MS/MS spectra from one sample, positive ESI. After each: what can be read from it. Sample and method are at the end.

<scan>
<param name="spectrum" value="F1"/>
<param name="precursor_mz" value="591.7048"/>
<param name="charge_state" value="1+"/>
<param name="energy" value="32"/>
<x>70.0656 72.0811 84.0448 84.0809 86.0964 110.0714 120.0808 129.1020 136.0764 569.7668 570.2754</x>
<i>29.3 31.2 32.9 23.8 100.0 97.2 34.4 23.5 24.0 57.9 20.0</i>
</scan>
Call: By mass alone: 129.1020 C6H13N2O+, 120.0808 C8H10N+, 110.0714 C5H8N3+, 86.0964 C5H12N+, 84.0809 C5H10N+, 84.0448 C4H6NO+, 72.0811 C4H10N+, 70.0656 C4H8N+. Observed at 478 s.

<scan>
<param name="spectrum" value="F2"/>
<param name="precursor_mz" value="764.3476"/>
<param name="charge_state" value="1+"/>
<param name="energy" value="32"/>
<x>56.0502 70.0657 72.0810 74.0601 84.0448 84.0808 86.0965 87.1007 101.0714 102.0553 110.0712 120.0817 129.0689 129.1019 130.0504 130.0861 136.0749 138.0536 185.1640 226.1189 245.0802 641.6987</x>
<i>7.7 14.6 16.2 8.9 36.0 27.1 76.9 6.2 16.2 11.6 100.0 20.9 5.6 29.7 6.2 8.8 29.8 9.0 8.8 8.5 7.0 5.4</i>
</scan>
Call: By mass alone: 130.0861 C6H12NO2+, 130.0504 C5H8NO3+, 129.1019 C6H13N2O+, 110.0712 C5H8N3+, 102.0553 C4H8NO2+, 101.0714 C4H9N2O+, 86.0965 C5H12N+, 84.0808 C5H10N+, 84.0448 C4H6NO+, 74.0601 C3H8NO+, 72.0810 C4H10N+, 70.0657 C4H8N+. The spectrum may be mixed. Observed at 483 s.

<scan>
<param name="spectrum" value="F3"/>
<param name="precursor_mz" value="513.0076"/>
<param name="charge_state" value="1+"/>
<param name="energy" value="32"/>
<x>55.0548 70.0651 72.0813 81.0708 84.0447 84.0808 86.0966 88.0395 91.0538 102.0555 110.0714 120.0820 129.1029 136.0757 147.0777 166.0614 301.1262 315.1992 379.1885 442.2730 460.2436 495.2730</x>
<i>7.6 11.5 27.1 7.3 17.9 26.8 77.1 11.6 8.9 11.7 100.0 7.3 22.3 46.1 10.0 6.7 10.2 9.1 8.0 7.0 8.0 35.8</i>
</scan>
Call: By mass alone: 136.0757 C8H10NO+, 129.1029 C6H13N2O+, 110.0714 C5H8N3+, 102.0555 C4H8NO2+, 91.0538 C7H7+, 88.0395 C3H6NO2+, 86.0966 C5H12N+, 84.0808 C5H10N+, 84.0447 C4H6NO+, 72.0813 C4H10N+, 70.0651 C4H8N+, 55.0548 C4H7+. The spectrum may be mixed. Observed at 468 s.

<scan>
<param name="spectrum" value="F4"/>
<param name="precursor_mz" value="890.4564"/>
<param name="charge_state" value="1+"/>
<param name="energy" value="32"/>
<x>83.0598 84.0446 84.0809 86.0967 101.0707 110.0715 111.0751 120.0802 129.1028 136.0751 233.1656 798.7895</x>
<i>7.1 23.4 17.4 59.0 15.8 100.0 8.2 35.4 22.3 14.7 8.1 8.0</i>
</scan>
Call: By mass alone: 129.1028 C6H13N2O+, 110.0715 C5H8N3+, 101.0707 C4H9N2O+, 86.0967 C5H12N+, 84.0809 C5H10N+, 84.0446 C4H6NO+. The spectrum may be mixed. Observed at 465 s.

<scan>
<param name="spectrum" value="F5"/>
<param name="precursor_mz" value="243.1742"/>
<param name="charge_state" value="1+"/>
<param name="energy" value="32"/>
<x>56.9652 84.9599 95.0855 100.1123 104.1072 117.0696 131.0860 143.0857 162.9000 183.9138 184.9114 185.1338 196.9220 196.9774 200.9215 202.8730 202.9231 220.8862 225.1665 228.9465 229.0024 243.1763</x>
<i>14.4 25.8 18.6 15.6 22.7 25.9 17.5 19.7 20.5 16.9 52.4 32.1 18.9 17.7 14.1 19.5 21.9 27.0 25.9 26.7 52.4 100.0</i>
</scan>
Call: By mass alone: 143.0857 C11H11+, 131.0860 C10H11+, 117.0696 C9H9+, 95.0855 C7H11+. Observed at 476 s.

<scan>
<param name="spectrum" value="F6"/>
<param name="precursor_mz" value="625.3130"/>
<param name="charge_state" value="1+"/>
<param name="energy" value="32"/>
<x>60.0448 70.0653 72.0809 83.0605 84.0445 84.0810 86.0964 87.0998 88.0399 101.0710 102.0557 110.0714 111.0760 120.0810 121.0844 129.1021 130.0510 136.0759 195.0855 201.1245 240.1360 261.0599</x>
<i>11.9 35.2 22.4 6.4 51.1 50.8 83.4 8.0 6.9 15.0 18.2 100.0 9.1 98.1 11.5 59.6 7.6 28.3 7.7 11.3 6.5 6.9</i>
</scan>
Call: By mass alone: 136.0759 C8H10NO+, 129.1021 C6H13N2O+, 120.0810 C8H10N+, 110.0714 C5H8N3+, 101.0710 C4H9N2O+, 88.0399 C3H6NO2+, 86.0964 C5H12N+, 84.0810 C5H10N+, 84.0445 C4H6NO+, 83.0605 C4H7N2+, 72.0809 C4H10N+, 70.0653 C4H8N+, 60.0448 C2H6NO+. The spectrum may be mixed. Observed at 470 s.

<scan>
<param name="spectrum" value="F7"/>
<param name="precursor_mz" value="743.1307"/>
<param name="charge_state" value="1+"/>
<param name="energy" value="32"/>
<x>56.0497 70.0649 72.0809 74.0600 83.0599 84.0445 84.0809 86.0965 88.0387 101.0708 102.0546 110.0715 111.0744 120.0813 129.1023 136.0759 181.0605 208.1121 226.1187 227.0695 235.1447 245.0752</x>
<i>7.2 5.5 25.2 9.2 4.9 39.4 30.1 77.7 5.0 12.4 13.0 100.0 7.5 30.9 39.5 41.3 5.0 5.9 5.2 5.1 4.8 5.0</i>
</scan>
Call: By mass alone: 136.0759 C8H10NO+, 129.1023 C6H13N2O+, 120.0813 C8H10N+, 110.0715 C5H8N3+, 102.0546 C4H8NO2+, 101.0708 C4H9N2O+, 86.0965 C5H12N+, 84.0809 C5H10N+, 84.0445 C4H6NO+, 74.0600 C3H8NO+, 72.0809 C4H10N+, 70.0649 C4H8N+, 56.0497 C3H6N+. The spectrum may be mixed. Observed at 473 s.

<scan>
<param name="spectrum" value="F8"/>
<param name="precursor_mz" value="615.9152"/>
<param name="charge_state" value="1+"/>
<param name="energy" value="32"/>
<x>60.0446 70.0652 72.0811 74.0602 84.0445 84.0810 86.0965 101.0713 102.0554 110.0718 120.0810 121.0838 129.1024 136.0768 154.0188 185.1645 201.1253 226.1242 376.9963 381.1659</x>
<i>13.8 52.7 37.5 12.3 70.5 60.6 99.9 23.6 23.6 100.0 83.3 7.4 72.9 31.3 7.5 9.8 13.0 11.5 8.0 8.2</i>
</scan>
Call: By mass alone: 129.1024 C6H13N2O+, 120.0810 C8H10N+, 110.0718 C5H8N3+, 102.0554 C4H8NO2+, 101.0713 C4H9N2O+, 86.0965 C5H12N+, 84.0810 C5H10N+, 84.0445 C4H6NO+, 74.0602 C3H8NO+, 72.0811 C4H10N+, 70.0652 C4H8N+, 60.0446 C2H6NO+. The spectrum may be mixed. Observed at 474 s.

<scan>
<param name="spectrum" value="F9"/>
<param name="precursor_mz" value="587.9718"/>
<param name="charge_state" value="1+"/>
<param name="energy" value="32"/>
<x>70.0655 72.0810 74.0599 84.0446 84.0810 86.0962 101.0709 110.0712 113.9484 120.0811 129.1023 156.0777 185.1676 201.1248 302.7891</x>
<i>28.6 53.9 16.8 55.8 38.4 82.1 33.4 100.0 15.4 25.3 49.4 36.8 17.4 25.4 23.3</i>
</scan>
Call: By mass alone: 129.1023 C6H13N2O+, 120.0811 C8H10N+, 110.0712 C5H8N3+, 101.0709 C4H9N2O+, 86.0962 C5H12N+, 84.0810 C5H10N+, 84.0446 C4H6NO+, 74.0599 C3H8NO+, 72.0810 C4H10N+, 70.0655 C4H8N+. Observed at 467 s.

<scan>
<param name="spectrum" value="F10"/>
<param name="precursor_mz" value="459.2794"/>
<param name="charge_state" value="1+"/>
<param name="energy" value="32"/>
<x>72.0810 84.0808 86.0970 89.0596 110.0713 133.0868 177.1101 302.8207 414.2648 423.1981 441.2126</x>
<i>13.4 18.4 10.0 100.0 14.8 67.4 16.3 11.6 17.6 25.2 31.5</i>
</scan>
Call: By mass alone: 110.0713 C5H8N3+, 89.0596 C4H9O2+, 86.0970 C5H12N+, 84.0808 C5H10N+, 72.0810 C4H10N+. Observed at 469 s.

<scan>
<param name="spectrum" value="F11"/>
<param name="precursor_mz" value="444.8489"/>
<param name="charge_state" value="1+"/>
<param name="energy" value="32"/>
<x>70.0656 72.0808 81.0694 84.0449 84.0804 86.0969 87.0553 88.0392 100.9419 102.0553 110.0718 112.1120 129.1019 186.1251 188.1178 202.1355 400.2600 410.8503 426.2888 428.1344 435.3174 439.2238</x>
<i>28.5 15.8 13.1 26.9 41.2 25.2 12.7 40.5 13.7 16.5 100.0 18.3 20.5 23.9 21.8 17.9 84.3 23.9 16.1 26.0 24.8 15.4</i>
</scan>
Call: By mass alone: 129.1019 C6H13N2O+, 112.1120 C7H14N+, 110.0718 C5H8N3+, 102.0553 C4H8NO2+, 88.0392 C3H6NO2+, 87.0553 C3H7N2O+, 86.0969 C5H12N+, 84.0804 C5H10N+, 84.0449 C4H6NO+, 81.0694 C6H9+, 72.0808 C4H10N+, 70.0656 C4H8N+. Observed at 469 s.

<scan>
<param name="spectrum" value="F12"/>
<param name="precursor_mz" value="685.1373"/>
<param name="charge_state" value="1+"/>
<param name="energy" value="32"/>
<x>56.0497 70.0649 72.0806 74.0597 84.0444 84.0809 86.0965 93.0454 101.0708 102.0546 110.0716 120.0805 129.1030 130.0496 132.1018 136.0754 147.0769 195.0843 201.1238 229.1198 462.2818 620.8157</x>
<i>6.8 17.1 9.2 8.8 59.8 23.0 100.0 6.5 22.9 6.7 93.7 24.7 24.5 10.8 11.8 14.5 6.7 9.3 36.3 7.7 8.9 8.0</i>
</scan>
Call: By mass alone: 147.0769 C5H11N2O3+, 136.0754 C8H10NO+, 132.1018 C6H14NO2+, 130.0496 C5H8NO3+, 120.0805 C8H10N+, 110.0716 C5H8N3+, 102.0546 C4H8NO2+, 101.0708 C4H9N2O+, 93.0454 C5H5N2+, 86.0965 C5H12N+, 84.0809 C5H10N+, 84.0444 C4H6NO+, 74.0597 C3H8NO+, 72.0806 C4H10N+, 70.0649 C4H8N+, 56.0497 C3H6N+. The spectrum may be mixed. Observed at 477 s.

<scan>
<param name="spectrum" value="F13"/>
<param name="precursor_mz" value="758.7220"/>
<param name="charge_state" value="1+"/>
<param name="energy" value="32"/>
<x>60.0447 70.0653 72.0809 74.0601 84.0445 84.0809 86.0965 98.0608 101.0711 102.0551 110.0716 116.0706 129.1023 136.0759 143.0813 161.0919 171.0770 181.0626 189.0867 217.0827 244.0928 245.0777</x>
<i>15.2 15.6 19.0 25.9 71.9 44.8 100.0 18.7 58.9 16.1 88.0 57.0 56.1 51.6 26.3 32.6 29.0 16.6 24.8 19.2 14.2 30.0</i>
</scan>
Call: By mass alone: 171.0770 C7H11N2O3+, 161.0919 C6H13N2O3+, 143.0813 C6H11N2O2+, 136.0759 C8H10NO+, 129.1023 C6H13N2O+, 116.0706 C5H10NO2+, 110.0716 C5H8N3+, 102.0551 C4H8NO2+, 101.0711 C4H9N2O+, 86.0965 C5H12N+, 84.0809 C5H10N+, 84.0445 C4H6NO+, 74.0601 C3H8NO+, 72.0809 C4H10N+, 70.0653 C4H8N+, 60.0447 C2H6NO+. The spectrum may be mixed. Observed at 467 s.

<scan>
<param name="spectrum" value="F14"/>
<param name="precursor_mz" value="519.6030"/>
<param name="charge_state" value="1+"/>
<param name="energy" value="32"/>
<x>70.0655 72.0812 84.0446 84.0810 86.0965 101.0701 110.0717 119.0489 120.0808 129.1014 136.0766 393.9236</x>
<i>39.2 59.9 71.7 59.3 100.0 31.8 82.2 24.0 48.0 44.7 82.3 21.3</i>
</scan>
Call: By mass alone: 120.0808 C8H10N+, 110.0717 C5H8N3+, 86.0965 C5H12N+, 84.0810 C5H10N+, 84.0446 C4H6NO+, 72.0812 C4H10N+, 70.0655 C4H8N+. Observed at 471 s.

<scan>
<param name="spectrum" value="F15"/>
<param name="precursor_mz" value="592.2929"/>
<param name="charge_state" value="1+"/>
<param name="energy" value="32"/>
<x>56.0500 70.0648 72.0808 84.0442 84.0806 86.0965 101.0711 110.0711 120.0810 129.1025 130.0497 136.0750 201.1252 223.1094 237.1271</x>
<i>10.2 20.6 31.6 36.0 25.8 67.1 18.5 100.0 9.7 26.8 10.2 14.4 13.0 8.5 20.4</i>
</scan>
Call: By mass alone: 130.0497 C5H8NO3+, 129.1025 C6H13N2O+, 120.0810 C8H10N+, 110.0711 C5H8N3+, 101.0711 C4H9N2O+, 86.0965 C5H12N+, 84.0806 C5H10N+, 84.0442 C4H6NO+, 72.0808 C4H10N+, 70.0648 C4H8N+, 56.0500 C3H6N+. Observed at 483 s.

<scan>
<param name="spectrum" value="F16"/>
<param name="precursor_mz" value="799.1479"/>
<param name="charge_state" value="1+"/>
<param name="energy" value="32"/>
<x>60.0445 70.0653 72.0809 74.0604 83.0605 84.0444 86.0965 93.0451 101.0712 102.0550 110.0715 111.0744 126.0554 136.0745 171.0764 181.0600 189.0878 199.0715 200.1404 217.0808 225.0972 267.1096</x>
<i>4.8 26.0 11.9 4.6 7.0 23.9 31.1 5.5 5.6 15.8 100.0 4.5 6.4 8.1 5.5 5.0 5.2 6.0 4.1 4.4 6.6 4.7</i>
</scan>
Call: By mass alone: 171.0764 C7H11N2O3+, 126.0554 C6H8NO2+, 110.0715 C5H8N3+, 102.0550 C4H8NO2+, 101.0712 C4H9N2O+, 93.0451 C5H5N2+, 86.0965 C5H12N+, 84.0444 C4H6NO+, 83.0605 C4H7N2+, 72.0809 C4H10N+, 70.0653 C4H8N+. Observed at 476 s.

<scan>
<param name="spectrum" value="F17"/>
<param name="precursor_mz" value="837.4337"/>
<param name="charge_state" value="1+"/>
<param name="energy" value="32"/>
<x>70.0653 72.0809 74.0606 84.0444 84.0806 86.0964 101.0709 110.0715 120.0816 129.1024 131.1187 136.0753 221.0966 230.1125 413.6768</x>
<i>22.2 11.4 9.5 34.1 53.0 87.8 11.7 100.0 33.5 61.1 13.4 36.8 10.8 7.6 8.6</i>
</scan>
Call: By mass alone: 129.1024 C6H13N2O+, 110.0715 C5H8N3+, 101.0709 C4H9N2O+, 86.0964 C5H12N+, 84.0806 C5H10N+, 84.0444 C4H6NO+, 74.0606 C3H8NO+, 72.0809 C4H10N+, 70.0653 C4H8N+. Observed at 469 s.

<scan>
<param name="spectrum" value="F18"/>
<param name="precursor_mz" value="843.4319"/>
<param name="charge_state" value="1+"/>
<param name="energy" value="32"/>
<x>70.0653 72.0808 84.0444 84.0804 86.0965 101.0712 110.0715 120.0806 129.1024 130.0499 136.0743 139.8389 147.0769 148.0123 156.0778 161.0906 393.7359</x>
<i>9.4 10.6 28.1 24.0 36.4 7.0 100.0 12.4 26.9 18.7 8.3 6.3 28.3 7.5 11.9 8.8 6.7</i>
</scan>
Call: By mass alone: 147.0769 C5H11N2O3+, 130.0499 C5H8NO3+, 129.1024 C6H13N2O+, 120.0806 C8H10N+, 110.0715 C5H8N3+, 101.0712 C4H9N2O+, 86.0965 C5H12N+, 84.0804 C5H10N+, 84.0444 C4H6NO+, 72.0808 C4H10N+, 70.0653 C4H8N+. Observed at 481 s.

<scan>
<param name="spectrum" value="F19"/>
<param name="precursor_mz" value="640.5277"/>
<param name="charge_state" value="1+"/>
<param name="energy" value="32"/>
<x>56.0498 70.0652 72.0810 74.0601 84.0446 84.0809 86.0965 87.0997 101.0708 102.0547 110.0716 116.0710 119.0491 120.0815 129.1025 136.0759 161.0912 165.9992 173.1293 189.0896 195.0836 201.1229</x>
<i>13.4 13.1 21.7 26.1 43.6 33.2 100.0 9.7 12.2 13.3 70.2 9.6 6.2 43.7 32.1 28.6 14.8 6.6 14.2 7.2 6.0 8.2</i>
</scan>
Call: By mass alone: 136.0759 C8H10NO+, 129.1025 C6H13N2O+, 116.0710 C5H10NO2+, 110.0716 C5H8N3+, 102.0547 C4H8NO2+, 101.0708 C4H9N2O+, 86.0965 C5H12N+, 84.0809 C5H10N+, 84.0446 C4H6NO+, 74.0601 C3H8NO+, 72.0810 C4H10N+, 70.0652 C4H8N+, 56.0498 C3H6N+. The spectrum may be mixed. Observed at 473 s.

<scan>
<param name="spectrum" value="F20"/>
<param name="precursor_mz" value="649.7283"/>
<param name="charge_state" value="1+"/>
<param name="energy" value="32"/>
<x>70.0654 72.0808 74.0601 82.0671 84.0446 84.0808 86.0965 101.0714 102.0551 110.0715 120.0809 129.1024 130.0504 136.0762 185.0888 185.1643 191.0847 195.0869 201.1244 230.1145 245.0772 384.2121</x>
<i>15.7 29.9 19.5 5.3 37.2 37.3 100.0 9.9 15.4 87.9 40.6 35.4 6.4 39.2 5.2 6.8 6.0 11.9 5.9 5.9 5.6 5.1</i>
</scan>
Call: By mass alone: 136.0762 C8H10NO+, 130.0504 C5H8NO3+, 129.1024 C6H13N2O+, 120.0809 C8H10N+, 110.0715 C5H8N3+, 102.0551 C4H8NO2+, 101.0714 C4H9N2O+, 86.0965 C5H12N+, 84.0808 C5H10N+, 84.0446 C4H6NO+, 74.0601 C3H8NO+, 72.0808 C4H10N+, 70.0654 C4H8N+. The spectrum may be mixed. Observed at 481 s.

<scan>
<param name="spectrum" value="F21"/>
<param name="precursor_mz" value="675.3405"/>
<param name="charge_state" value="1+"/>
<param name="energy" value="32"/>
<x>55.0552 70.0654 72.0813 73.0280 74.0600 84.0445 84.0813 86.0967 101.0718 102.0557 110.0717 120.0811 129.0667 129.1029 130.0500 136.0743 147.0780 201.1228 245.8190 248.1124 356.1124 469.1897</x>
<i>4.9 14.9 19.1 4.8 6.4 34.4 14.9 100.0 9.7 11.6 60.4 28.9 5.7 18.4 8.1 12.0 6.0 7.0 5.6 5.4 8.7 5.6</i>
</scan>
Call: By mass alone: 130.0500 C5H8NO3+, 129.1029 C6H13N2O+, 120.0811 C8H10N+, 110.0717 C5H8N3+, 86.0967 C5H12N+, 84.0813 C5H10N+, 84.0445 C4H6NO+, 74.0600 C3H8NO+, 72.0813 C4H10N+, 70.0654 C4H8N+. Candidate ion formulas, none certain: C25H51N6O15+ (score 0.24, explains 82%). Observed at 476 s.

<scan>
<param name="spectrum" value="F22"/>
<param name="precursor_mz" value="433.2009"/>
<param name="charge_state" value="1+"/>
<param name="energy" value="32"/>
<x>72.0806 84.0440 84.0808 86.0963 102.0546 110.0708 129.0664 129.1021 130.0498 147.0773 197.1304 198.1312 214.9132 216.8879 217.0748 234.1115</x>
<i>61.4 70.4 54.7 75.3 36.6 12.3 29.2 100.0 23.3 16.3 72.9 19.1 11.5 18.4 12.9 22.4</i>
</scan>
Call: By mass alone: 130.0498 C5H8NO3+, 129.1021 C6H13N2O+, 129.0664 C5H9N2O2+, 102.0546 C4H8NO2+, 86.0963 C5H12N+, 84.0808 C5H10N+, 84.0440 C4H6NO+, 72.0806 C4H10N+. The spectrum may be mixed. Observed at 469 s.

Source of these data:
Acquired on: Thermo Q Exactive HF-X Orbitrap
Run type: pooled QC
This injection: material: Seminal plasma; chromatography: Reversed phase; Acquity UPLC HSS T3 C18 (100 x 2.1mm, 1.8um)
Dataset: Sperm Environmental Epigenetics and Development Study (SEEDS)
